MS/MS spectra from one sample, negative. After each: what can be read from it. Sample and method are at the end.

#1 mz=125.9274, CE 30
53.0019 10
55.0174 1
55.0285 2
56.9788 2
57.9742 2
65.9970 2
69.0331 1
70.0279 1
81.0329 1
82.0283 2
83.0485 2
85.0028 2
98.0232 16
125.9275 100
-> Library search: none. No confident formula. The spectrum may be mixed. tR 776 s.

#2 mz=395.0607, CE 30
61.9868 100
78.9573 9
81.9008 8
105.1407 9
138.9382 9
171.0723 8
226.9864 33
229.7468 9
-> Likely inorganic or metal-containing ion. tR 774 s.

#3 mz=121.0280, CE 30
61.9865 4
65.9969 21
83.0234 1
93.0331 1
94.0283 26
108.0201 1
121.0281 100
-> Tentative composition C7H5O2-. tR 773 s.

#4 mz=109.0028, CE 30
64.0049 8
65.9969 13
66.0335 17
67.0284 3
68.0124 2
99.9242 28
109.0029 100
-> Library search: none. No confident formula. Precursor loses HNCO to 65.9969. tR 777 s.

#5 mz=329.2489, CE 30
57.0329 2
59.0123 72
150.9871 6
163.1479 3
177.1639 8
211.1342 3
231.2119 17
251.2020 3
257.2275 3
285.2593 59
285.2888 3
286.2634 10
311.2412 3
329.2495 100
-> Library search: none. No confident formula. Precursor loses CO2 to 285.2593. Fragments with one fitting formula: 59.0123 C2H3O2-. tR 777 s.

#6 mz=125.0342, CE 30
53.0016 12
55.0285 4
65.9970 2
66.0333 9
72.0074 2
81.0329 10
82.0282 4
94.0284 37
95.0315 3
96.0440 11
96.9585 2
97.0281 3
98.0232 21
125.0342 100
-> Likely formula C5H6N2O2 ([M-H]-, ion C5H5N2O2-). tR 772 s.

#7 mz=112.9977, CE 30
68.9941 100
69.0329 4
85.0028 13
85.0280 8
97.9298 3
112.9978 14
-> Likely formula C3H2N2O3 ([M-H]-, ion C3HN2O3-). Much of the strong signal is not assigned to this ion. The spectrum may be mixed. tR 775 s.

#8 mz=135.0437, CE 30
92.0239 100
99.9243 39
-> Likely formula C8H8O2 ([M-H]-, ion C8H7O2-). The spectrum may be mixed. tR 771 s.

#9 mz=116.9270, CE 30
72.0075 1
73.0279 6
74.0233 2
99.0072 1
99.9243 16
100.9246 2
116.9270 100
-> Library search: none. No confident formula. tR 768 s.

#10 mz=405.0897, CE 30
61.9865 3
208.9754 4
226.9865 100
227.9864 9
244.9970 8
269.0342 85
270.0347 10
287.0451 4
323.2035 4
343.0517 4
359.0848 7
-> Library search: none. Tentative formulas, best first: C19H15F2N2O6-, score 0.21. tR 777 s.

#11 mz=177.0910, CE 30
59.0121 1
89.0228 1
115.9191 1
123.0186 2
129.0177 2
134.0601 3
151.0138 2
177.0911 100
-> Tentative composition C11H13O2-. tR 777 s.

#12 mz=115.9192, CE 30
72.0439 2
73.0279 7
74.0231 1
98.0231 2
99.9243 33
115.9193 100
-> Likely inorganic or metal-containing ion. tR 771 s.

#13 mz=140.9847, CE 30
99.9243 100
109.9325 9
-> Likely inorganic or metal-containing ion. tR 773 s.

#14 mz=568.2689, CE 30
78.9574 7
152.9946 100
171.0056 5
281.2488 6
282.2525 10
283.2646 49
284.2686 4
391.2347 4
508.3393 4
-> Fragments: 152.9946 C3H6O5P-, 78.9574 O3P-. Likely the lipid LPS 22:6 (C28H44NO9P, [M-H]-). The spectrum may be mixed. tR 769 s.

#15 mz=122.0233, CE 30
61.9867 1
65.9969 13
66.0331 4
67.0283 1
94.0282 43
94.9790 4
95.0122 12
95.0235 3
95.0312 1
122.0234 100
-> Likely formula C6H5NO2 ([M-H]-, ion C6H4NO2-). The spectrum may be mixed. tR 774 s.

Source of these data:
Organism or sample type: Mus musculus
Acquired on: Thermo Q Exactive Orbitrap
Material: kidney
Treatment: unilateral ischemia-reperfusion (UIR)
Time: day 21 after surgery
Method: negative mode
Strain: C57BL/6
Sample: surgery: UIR
Data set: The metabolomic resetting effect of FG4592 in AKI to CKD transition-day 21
